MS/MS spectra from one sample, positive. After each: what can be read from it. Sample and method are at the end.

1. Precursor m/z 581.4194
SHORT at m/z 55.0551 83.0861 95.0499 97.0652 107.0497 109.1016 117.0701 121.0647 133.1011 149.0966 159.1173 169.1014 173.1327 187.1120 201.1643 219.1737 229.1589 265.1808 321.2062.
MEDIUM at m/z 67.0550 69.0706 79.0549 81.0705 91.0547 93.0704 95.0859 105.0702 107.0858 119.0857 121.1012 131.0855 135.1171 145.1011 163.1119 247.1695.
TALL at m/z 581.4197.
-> By mass alone: 173.1327 C13H17+, 169.1014 C13H13+, 163.1119 C11H15O+, 159.1173 C12H15+, 149.0966 C10H13O+, 145.1011 C11H13+, 135.1171 C10H15+, 133.1011 C10H13+, 131.0855 C10H11+, 121.1012 C9H13+, 121.0647 C8H9O+, 119.0857 C9H11+, 117.0701 C9H9+, 109.1016 C8H13+, 107.0858 C8H11+, 107.0497 C7H7O+, 105.0702 C8H9+, 97.0652 C6H9O+, 95.0859 C7H11+, 93.0704 C7H9+, 91.0547 C7H7+, 83.0861 C6H11+, 81.0705 C6H9+, 79.0549 C6H7+. Commonly read as 91.0547 (benzyl or tropylium), though other structures fit. RT = 13.5 min

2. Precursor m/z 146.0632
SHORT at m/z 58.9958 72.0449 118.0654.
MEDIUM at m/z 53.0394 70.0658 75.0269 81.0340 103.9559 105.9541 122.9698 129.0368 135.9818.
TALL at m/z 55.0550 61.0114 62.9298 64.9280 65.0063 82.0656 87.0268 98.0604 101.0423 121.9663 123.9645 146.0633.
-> The ion is C6H12NOS+. (p = 0.95). RT = 12.8 min.
Peak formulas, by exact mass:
146.0633 C6H12NOS+ (precursor)
129.0368 C6H9OS+
101.0423 C5H9S+
98.0604 C5H8NO+
87.0268 C4H7S+
82.0656 C5H8N+
81.0340 C5H5O+
75.0269 C3H7S+
72.0449 C3H6NO+
70.0658 C4H8N+
65.0063 CH5OS+
61.0114 C2H5S+
58.9958 C2H3S+
55.0550 C4H7+
53.0394 C4H5+

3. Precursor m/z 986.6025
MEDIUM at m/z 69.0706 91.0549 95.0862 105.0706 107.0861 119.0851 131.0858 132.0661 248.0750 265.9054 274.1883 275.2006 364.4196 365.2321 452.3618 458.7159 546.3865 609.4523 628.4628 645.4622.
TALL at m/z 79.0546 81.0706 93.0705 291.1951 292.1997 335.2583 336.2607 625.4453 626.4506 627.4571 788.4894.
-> By mass alone: 132.0661 C5H10NO3+, 131.0858 C10H11+, 107.0861 C8H11+, 105.0706 C8H9+, 95.0862 C7H11+, 93.0705 C7H9+, 91.0549 C7H7+, 79.0546 C6H7+. RT = 12.8 min

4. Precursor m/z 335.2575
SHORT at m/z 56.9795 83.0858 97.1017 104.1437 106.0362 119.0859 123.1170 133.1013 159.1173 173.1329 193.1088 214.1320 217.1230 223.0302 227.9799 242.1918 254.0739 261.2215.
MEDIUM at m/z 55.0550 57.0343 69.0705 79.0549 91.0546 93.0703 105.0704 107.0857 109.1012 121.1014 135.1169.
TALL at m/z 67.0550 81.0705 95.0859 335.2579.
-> A weak lead: MG 18:3, C21H36O4, [M+H-H2O]+. (p = 0.50). RT = 13.5 min.
Peak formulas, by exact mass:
335.2579 C21H35O3+ (precursor)
261.2215 C18H29O+
173.1329 C13H17+
159.1173 C12H15+
135.1169 C10H15+
133.1013 C10H13+
123.1170 C9H15+
121.1014 C9H13+
119.0859 C9H11+
109.1012 C8H13+
107.0857 C8H11+
105.0704 C8H9+
97.1017 C7H13+
95.0859 C7H11+
93.0703 C7H9+
91.0546 C7H7+
83.0858 C6H11+
81.0705 C6H9+
79.0549 C6H7+
69.0705 C5H9+
67.0550 C5H7+
57.0343 C3H5O+
55.0550 C4H7+

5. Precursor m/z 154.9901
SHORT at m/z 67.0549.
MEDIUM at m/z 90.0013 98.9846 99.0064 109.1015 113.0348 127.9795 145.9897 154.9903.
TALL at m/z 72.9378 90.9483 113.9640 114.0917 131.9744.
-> Reads as iron adduct ion (FeC4H7N2O+). (p = 0.96). RT = 13.5 min

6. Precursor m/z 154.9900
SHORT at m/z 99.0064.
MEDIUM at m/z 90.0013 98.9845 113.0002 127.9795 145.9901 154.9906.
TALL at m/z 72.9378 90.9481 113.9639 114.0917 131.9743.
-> Likely inorganic or metal-containing ion. (p = 0.80). RT = 12.9 min

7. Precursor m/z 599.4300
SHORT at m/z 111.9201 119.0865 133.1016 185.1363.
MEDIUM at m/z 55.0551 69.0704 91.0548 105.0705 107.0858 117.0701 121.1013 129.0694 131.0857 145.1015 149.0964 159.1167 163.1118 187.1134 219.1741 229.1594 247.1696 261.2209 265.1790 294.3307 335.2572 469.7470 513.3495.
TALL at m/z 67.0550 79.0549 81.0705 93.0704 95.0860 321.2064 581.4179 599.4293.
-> C37H59O6+; most likely C37H58O6 as [M+H]+. No structure assigned. (p = 0.82). RT = 13.5 min.
Peak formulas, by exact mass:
599.4293 C37H59O6+ (precursor)
321.2064 C19H29O4+
261.2209 C18H29O+
247.1696 C16H23O2+
229.1594 C16H21O+
219.1741 C15H23O+
163.1118 C11H15O+
159.1167 C12H15+
149.0964 C10H13O+
145.1015 C11H13+
133.1016 C10H13+
131.0857 C10H11+
129.0694 C10H9+
121.1013 C9H13+
119.0865 C9H11+
117.0701 C9H9+
107.0858 C8H11+
105.0705 C8H9+
95.0860 C7H11+
93.0704 C7H9+
91.0548 C7H7+
81.0705 C6H9+
79.0549 C6H7+
69.0704 C5H9+
67.0550 C5H7+
55.0551 C4H7+

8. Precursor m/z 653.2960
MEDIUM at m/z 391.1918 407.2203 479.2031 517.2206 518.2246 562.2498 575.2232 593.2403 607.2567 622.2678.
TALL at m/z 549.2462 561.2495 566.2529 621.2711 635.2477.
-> C37H41N4O7+; most likely C37H40N4O7 as [M+H]+. No structure assigned. A better scan would help confirm this. (p = 0.91). RT = 13.1 min.
Peak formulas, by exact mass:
621.2711 C36H37N4O6+
607.2567 C35H35N4O6+
593.2403 C34H33N4O6+
561.2495 C34H33N4O4+
549.2462 C30H35N3O7+•
517.2206 C29H31N3O6+•
479.2031 C35H27O2+
Structure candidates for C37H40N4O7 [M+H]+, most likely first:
C=Cc1c2[nH]c(c1C)C=C1N=C(C(=C(O)C(=O)OC)C3=NC(=CC4=NC(=C2)C(C)=C4CC)C(C)=C3C(=O)OC)C(CCC(=O)OC)C1C (0.13)
C=Cc1c(C)c2cc3nc(c4c5nc(cc6[nH]c(cc1[nH]2)c(C)c6CC)C(C)=C5C(=O)OC4(OC)C(=O)OC)C(CCC(=O)OC)C3C (0.09)
C=CC1=C(C)C2=NC1=Cc1[nH]c(c(CC)c1C)C=C1N=C(C(C(=O)OC)=C1C)C(C(=O)OC)=C1N=C(C2=CO)C(C)C1CCC(=O)OC (0.07)
not listed (0.71)

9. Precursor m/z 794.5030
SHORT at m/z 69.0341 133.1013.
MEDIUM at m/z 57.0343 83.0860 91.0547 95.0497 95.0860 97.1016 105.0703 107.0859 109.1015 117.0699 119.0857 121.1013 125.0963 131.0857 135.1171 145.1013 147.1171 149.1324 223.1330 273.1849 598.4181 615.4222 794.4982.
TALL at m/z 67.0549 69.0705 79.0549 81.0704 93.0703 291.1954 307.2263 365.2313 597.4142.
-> C43H72NO12+; most likely C43H68O12 as [M+NH4]+. No structure assigned. (p = 0.90). RT = 12.8 min.
Peak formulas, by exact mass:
794.4982 C43H72NO12+ (precursor)
597.4142 C37H57O6+
307.2263 C19H31O3+
291.1954 C18H27O3+
273.1849 C18H25O2+
223.1330 C13H19O3+
149.1324 C11H17+
147.1171 C11H15+
145.1013 C11H13+
135.1171 C10H15+
133.1013 C10H13+
131.0857 C10H11+
125.0963 C8H13O+
121.1013 C9H13+
119.0857 C9H11+
117.0699 C9H9+
109.1015 C8H13+
107.0859 C8H11+
105.0703 C8H9+
97.1016 C7H13+
95.0860 C7H11+
95.0497 C6H7O+
93.0703 C7H9+
91.0547 C7H7+
83.0860 C6H11+
81.0704 C6H9+
79.0549 C6H7+
69.0705 C5H9+
69.0341 C4H5O+
67.0549 C5H7+
57.0343 C3H5O+

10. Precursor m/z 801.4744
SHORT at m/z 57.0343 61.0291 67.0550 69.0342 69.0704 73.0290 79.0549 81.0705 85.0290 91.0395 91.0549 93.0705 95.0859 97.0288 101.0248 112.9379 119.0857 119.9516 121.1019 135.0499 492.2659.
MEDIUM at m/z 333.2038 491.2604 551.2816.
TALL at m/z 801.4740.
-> By mass alone: 121.1019 C9H13+, 119.0857 C9H11+, 97.0288 C5H5O2+, 95.0859 C7H11+, 93.0705 C7H9+, 91.0549 C7H7+, 91.0395 C3H7O3+, 85.0290 C4H5O2+, 81.0705 C6H9+, 79.0549 C6H7+, 73.0290 C3H5O2+. RT = 12.8 min

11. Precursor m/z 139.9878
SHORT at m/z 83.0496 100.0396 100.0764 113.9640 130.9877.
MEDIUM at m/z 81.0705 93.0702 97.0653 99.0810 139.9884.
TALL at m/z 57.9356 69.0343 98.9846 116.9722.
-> No confident match or formula. RT = 13.0 min

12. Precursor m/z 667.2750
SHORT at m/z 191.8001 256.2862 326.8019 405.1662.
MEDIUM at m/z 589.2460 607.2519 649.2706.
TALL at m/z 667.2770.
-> Ion formula probably C37H39N4O8+. A better scan would help confirm this. RT = 13.6 min

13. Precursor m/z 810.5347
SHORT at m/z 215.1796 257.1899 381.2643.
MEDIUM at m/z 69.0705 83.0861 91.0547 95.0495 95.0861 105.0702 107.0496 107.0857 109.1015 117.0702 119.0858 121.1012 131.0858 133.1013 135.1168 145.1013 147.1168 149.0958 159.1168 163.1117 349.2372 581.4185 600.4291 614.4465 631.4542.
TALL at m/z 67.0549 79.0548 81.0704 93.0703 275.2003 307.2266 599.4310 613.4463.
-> Ion formula probably C44H76NO12+. (p = 0.59). RT = 13.7 min.
Peak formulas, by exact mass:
614.4465 C30H64NO11+
613.4463 C38H61O6+
599.4310 C37H59O6+
381.2643 C22H37O5+
349.2372 C21H33O4+
307.2266 C19H31O3+
275.2003 C18H27O2+
257.1899 C18H25O+
215.1796 C16H23+
163.1117 C11H15O+
159.1168 C12H15+
149.0958 C10H13O+
147.1168 C11H15+
145.1013 C11H13+
135.1168 C10H15+
133.1013 C10H13+
131.0858 C10H11+
121.1012 C9H13+
119.0858 C9H11+
117.0702 C9H9+
109.1015 C8H13+
107.0857 C8H11+
107.0496 C7H7O+
105.0702 C8H9+
95.0861 C7H11+
95.0495 C6H7O+
93.0703 C7H9+
91.0547 C7H7+
83.0861 C6H11+
81.0704 C6H9+
79.0548 C6H7+
69.0705 C5H9+
67.0549 C5H7+

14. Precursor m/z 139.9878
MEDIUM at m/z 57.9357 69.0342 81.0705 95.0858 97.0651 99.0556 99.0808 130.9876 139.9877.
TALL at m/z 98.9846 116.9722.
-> Unassigned. RT = 13.5 min

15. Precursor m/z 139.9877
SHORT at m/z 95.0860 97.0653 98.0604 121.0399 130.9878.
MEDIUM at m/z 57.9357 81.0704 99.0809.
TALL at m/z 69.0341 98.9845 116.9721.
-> Unknown. RT = 12.8 min

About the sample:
Run type: pooled QC
Study: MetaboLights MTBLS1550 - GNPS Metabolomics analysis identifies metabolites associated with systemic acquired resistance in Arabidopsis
Tags: GNPS Metabolomics MetaboLights
